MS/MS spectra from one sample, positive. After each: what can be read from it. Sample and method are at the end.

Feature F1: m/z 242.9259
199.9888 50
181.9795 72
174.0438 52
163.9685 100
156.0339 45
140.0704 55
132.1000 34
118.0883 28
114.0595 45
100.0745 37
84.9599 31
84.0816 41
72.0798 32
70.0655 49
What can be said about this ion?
No annotation. Retention time: 15 s.

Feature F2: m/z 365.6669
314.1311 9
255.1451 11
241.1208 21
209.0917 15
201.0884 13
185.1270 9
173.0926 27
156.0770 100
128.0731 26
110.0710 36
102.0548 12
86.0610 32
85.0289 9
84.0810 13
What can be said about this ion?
Small ions: 156.0770 C6H10N3O2+, 110.0710 C5H8N3+, 102.0548 C4H8NO2+, 85.0289 C4H5O2+, 84.0810 C5H10N+. Retention time: 20 s.

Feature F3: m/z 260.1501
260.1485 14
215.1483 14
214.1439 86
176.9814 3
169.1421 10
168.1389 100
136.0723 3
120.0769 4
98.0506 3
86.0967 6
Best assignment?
C12H22NO5+; most likely C12H21NO5 as [M+H]+. No structure assigned. Class: Carboxylic acids and derivatives. Estimated probability 0.85. Retention time: 53 s.
Peaks:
- 260.1485 = C12H22NO5+ (precursor)
- 214.1439 = C11H20NO3+ loss of CH2O2
- 168.1389 = C10H18NO+ loss of C2H4O4
- 86.0967 = C5H12N+

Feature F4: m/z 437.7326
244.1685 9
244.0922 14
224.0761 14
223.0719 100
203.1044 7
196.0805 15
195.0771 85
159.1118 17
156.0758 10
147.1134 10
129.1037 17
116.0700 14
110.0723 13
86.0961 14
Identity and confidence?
Small ions: 147.1134 C6H15N2O2+, 86.0961 C5H12N+. Retention time: 153 s.

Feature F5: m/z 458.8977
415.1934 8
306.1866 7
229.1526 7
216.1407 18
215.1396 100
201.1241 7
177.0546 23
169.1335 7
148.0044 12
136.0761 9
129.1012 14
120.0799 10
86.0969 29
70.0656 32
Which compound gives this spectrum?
Small ions: 169.1335 C9H17N2O+, 136.0761 C8H10NO+, 86.0969 C5H12N+, 70.0656 C4H8N+. Retention time: 166 s.

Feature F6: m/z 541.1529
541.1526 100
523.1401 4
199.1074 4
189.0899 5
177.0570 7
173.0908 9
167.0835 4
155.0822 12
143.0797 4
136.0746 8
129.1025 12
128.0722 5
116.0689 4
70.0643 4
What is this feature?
Small ions: 155.0822 C7H11N2O2+, 129.1025 C6H13N2O+. Retention time: 183 s.

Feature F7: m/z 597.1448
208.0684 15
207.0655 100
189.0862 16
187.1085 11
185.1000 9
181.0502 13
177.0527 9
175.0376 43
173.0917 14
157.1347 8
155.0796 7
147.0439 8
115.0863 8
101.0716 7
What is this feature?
Best ion formula, uncertain: C26H29O16+. This scan alone may not settle the call. Estimated probability 0.77. Retention time: 192 s.
Peaks:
- 207.0655 = C11H11O4+
- 181.0502 = C9H9O4+
- 147.0439 = C9H7O2+

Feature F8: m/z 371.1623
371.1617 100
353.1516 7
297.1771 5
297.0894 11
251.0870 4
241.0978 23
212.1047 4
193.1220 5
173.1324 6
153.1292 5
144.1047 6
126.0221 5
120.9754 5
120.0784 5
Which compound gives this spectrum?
Neutral losses: H2O to 353.1516. Small ions: 173.1324 C13H17+. Retention time: 229 s.

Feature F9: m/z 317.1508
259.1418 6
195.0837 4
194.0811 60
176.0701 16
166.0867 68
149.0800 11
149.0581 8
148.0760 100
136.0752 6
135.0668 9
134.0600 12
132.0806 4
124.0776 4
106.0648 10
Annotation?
C17H21N2O4+; most likely C17H20N2O4 as [M+H]+. No structure assigned. Estimated probability 0.85. Retention time: 234 s.
Peaks:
- 194.0811 = C10H12NO3+
- 176.0701 = C10H10NO2+
- 166.0867 = C9H12NO2+
- 148.0760 = C9H10NO+
- 136.0752 = C8H10NO+
- 134.0600 = C8H8NO+
- 106.0648 = C7H8N+
Structure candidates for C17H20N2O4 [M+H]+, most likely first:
- 0.13 Cc1c(C=O)[nH]c(Cc2[nH]c(C=O)c(C)c2CCC(=O)O)c1C (in silico)
- 0.03 Cc1c(C=O)[nH]c(Cc2[nH]c(C=O)c(CCC(=O)O)c2C)c1C (in silico)
- 0.84 not listed

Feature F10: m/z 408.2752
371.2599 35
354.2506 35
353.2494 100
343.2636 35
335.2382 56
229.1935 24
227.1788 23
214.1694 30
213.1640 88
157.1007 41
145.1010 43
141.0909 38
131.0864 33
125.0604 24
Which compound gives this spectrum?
Best ion formula, uncertain: C23H38NO5+. Retention time: 313 s.

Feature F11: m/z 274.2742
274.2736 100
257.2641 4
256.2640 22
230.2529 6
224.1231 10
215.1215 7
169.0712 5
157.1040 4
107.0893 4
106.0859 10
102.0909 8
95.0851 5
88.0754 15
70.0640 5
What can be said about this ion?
Tentatively Lauryldiethanolamine, CCCCCCCCCCCCN(CCO)CCO or a related isomer (C16H35NO2, [M+H]+). Retention time: 317 s.

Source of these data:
Source: Acinonyx jubatus
Acquired on: maXis
Study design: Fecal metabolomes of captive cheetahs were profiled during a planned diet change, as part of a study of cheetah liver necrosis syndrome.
Sample: material: feces; method: C18 UHPLC, maXis Q-TOF, positive mode; extract: 50% methanol; treatment: beef-only diet
Data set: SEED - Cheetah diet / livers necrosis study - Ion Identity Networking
